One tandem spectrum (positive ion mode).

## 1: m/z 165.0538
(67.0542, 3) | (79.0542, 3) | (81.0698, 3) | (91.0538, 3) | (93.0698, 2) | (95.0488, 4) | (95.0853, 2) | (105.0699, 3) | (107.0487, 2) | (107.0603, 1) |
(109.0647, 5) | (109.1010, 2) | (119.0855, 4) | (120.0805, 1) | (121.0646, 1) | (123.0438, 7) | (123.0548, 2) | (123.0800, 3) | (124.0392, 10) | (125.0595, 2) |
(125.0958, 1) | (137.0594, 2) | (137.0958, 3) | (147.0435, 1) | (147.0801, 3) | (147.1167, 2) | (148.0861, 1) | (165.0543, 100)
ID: Tentative composition C9H9O3+. Retention 309 s.
Annotated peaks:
- 67.0542 = C5H7+ (loss of C4H2O3)
- 79.0542 = C6H7+ (loss of C3H2O3)
- 81.0698 = C6H9+ (loss of C3O3)
- 91.0538 = C7H7+ (loss of C2H2O3)
- 93.0698 = C7H9+ (loss of C2O3)
- 95.0488 = C6H7O+ (loss of C3H2O2)
- 107.0487 = C7H7O+ (loss of C2H2O2)
- 109.0647 = C7H9O+ (loss of C2O2)
- 121.0646 = C8H9O+ (loss of CO2)
- 123.0438 = C7H7O2+ (loss of C2H2O)
- 137.0594 = C8H9O2+ (loss of CO)
- 147.0435 = C9H7O2+ (loss of H2O)
- 165.0543 = precursor

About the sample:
Study organism: Alternaria
MS platform: Q Exactive
Sample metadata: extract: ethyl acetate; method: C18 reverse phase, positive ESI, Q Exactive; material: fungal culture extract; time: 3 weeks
Study: Chemical and Genetic Fungal Diversity
